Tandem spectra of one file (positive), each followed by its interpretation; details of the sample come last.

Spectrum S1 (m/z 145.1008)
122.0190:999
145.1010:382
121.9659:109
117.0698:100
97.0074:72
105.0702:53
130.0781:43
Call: Composition C11H13+; not identified further. This scan alone may not settle the call. Much of the strong signal is not assigned to this ion. tR 230 s.

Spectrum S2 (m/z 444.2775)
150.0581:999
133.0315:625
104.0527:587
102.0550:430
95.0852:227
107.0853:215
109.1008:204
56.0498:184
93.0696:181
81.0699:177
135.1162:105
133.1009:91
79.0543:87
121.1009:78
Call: Candidate ion formulas, none certain: C23H42NO5S+ (score 0.77, explains 95%). Assuming C23H42NO5S+: peaks explained: 150.0581 C5H12NO2S+, 135.1162 C10H15+, 133.1009 C10H13+, 133.0315 C5H9O2S+, 121.1009 C9H13+, 109.1008 C8H13+, 107.0853 C8H11+, 104.0527 C4H10NS+, 102.0550 C4H8NO2+, 95.0852 C7H11+, 93.0696 C7H9+, 81.0699 C6H9+, 79.0543 C6H7+, 56.0498 C3H6N+. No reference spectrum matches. tR 231 s.

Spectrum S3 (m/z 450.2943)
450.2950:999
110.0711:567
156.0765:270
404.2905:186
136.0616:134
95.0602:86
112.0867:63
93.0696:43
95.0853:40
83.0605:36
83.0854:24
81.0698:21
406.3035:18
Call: Ion C24H40N3O5+, likely [M+H]+ of C24H39N3O5; structure open. Likely class: Carboxylic acids and derivatives. tR 232 s.
Peak formulas, by exact mass: m/z 450.2950 C24H40N3O5+ precursor | m/z 404.2905 C23H38N3O3+ (CH2O2 lost) | m/z 156.0765 C6H10N3O2+ | m/z 112.0867 C5H10N3+ | m/z 110.0711 C5H8N3+ | m/z 95.0853 C7H11+ | m/z 95.0602 C5H7N2+ | m/z 93.0696 C7H9+ | m/z 83.0854 C6H11+ | m/z 83.0605 C4H7N2+

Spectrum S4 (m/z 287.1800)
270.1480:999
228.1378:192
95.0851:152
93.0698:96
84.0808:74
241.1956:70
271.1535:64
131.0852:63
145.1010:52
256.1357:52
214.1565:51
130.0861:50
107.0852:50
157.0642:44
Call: Small ions: 131.0852 C10H11+, 130.0861 C6H12NO2+, 95.0851 C7H11+, 93.0698 C7H9+, 84.0808 C5H10N+. No confident formula. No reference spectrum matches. tR 234 s.

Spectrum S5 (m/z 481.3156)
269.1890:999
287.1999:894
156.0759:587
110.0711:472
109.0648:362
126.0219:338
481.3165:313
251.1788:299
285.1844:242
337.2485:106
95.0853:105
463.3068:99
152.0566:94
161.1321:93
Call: Ion C27H45O7+, likely [M+H]+ of C27H44O7; structure open. Much of the strong signal is not assigned to this ion. tR 236 s.

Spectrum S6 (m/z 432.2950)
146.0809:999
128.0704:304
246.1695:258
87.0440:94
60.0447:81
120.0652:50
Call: Tentative composition C22H42NO7+. This scan alone may not settle the call. tR 236 s.
Peak formulas, by exact mass: m/z 246.1695 C12H24NO4+ (C10H18O3 lost) | m/z 146.0809 C6H12NO3+ | m/z 128.0704 C6H10NO2+ | m/z 120.0652 C4H10NO3+ | m/z 87.0440 C4H7O2+ | m/z 60.0447 C2H6NO+

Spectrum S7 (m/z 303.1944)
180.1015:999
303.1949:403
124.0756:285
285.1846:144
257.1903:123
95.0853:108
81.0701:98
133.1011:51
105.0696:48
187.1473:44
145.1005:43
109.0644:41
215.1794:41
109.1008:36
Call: Composition C19H27O3+; not identified further. This scan alone may not settle the call. Much of the strong signal is not assigned to this ion. tR 235 s.

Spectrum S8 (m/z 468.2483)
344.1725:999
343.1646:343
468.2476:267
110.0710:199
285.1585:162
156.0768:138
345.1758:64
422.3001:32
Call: Candidate ion formulas, none certain: C26H34N3O5+ (score 0.58, explains 89%). Top candidate: [M+H]+ of C26H33N3O5. Assuming C26H34N3O5+: main product ions: 343.1646 C19H23N2O4+, 285.1585 C17H21N2O2+, 156.0768 C6H10N3O2+, 110.0710 C5H8N3+. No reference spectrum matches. tR 231 s.

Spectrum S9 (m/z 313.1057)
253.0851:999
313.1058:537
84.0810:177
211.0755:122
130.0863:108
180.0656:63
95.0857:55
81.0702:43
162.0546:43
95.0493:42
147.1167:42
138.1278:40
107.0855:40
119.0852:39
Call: Losses from the precursor: C2H4O2 to 253.0851. Small ions: 130.0863 C6H12NO2+, 95.0857 C7H11+, 84.0810 C5H10N+. Candidate ion formulas, none certain: C10H21N2O7S+ (score 0.24, explains 86%). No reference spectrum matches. tR 234 s.

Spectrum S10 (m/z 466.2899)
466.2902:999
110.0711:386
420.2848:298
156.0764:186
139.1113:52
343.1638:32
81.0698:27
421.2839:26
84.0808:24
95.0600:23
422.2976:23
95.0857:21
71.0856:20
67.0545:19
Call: Tentative composition C24H40N3O6+. tR 232 s.
Peak formulas, by exact mass: m/z 466.2902 C24H40N3O6+ precursor | m/z 420.2848 C23H38N3O4+ (CH2O2 lost) | m/z 156.0764 C6H10N3O2+ | m/z 139.1113 C9H15O+ | m/z 110.0711 C5H8N3+ | m/z 95.0857 C7H11+ | m/z 95.0600 C5H7N2+ | m/z 84.0808 C5H10N+ | m/z 81.0698 C6H9+ | m/z 71.0856 C5H11+ | m/z 67.0545 C5H7+

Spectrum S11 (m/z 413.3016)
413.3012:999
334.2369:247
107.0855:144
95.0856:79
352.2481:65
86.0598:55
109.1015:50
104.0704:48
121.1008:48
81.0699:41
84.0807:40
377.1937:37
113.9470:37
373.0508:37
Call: Small ions: 121.1008 C9H13+, 109.1015 C8H13+, 107.0855 C8H11+, 104.0704 C4H10NO2+, 95.0856 C7H11+, 86.0598 C4H8NO+, 84.0807 C5H10N+, 81.0699 C6H9+. Candidate ion formulas, none certain: C22H41N2O5+ (score 0.09, explains 77%). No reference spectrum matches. tR 237 s.

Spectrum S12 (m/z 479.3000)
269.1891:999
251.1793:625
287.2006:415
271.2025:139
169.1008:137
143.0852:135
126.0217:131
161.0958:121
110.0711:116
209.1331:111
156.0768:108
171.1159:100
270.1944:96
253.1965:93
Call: Ion C27H43O7+, likely [M+H]+ of C27H42O7; structure open. tR 239 s.
Peak formulas, by exact mass: m/z 287.2006 C19H27O2+ (C8H16O5 lost) | m/z 269.1891 C19H25O+ | m/z 251.1793 C19H23+ | m/z 209.1331 C16H17+ | m/z 171.1159 C13H15+ | m/z 169.1008 C13H13+ | m/z 161.0958 C11H13O+ | m/z 143.0852 C11H11+

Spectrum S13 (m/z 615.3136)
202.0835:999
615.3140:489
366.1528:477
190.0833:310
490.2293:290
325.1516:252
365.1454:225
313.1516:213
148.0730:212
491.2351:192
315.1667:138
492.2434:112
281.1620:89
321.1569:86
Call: [M+Na]+ of C33H44N4O6; best candidate, uncertain: Urobilinogen, CCC1=C(C)C(Cc2[nH]c(Cc3[nH]c(CC4NC(=O)C(C)=C4CC)c(C)c3CCC(=O)O)c(CCC(=O)O)c2C)NC1=O. Likely class: Tetrapyrroles and derivatives. tR 232 s.
Chance of each structure for C33H44N4O6 [M+Na]+: Urobilinogen, CCC1=C(C)C(Cc2[nH]c(Cc3[nH]c(CC4NC(=O)C(C)=C4CC)c(C)c3CCC(=O)O)c(CCC(=O)O)c2C)NC1=O (0.64) | CCC1=C(C)C(Cc2[nH]c(Cc3[nH]c(CC4NC(=O)C(CC)=C4C)c(C)c3CCC(=O)O)c(CCC(=O)O)c2C)NC1=O (0.04) | not listed (0.32)
Peak formulas, by exact mass: m/z 615.3140 C33H44N4NaO6+ precursor | m/z 490.2293 C26H33N3NaO5+ (C7H11NO lost) | m/z 281.1620 C16H22N2NaO+ | m/z 202.0835 C10H13NNaO2+ | m/z 190.0833 C9H13NNaO2+ | m/z 148.0730 C7H11NNaO+

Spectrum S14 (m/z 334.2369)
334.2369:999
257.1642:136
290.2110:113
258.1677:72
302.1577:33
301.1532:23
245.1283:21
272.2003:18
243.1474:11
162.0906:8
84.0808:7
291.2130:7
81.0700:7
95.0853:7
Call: Tentative composition C20H32NO3+. This scan alone may not settle the call. tR 233 s.

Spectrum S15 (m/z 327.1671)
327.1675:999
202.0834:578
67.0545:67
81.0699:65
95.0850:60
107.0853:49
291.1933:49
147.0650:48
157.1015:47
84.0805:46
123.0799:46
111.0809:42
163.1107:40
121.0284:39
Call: Ion C17H24N2NaO3+, likely [M+Na]+ of C17H24N2O3; structure open. This scan alone may not settle the call. tR 237 s.
Peak formulas, by exact mass: m/z 327.1675 C17H24N2NaO3+ precursor | m/z 202.0834 C10H13NNaO2+ (C7H11NO lost) | m/z 163.1107 C11H15O+ (C6H9N2NaO2 lost) | m/z 157.1015 C12H13+ (C5H11N2NaO3 lost) | m/z 123.0799 C8H11O+ | m/z 121.0284 C7H5O2+ | m/z 111.0809 C7H11O+ | m/z 107.0853 C8H11+ | m/z 95.0850 C7H11+ | m/z 84.0805 C5H10N+ | m/z 81.0699 C6H9+ | m/z 67.0545 C5H7+

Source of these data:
Species: Mus musculus
Acquired on: Q Exactive
Sample metadata: latitude and longitude as deposited: 42.06 N, 87.67 W; strain: C57BL/6N; material: stool; sleep: sleep deprivation; time: pre sleep deprivation; treatment: BBS (control); extract: methanol-water (1:1); method: C18 reverse phase, positive mode, Q Exactive
Title: ONR Primary - Stool
Keywords: sleep, GNPS, ONR, Stool, Metabolomics
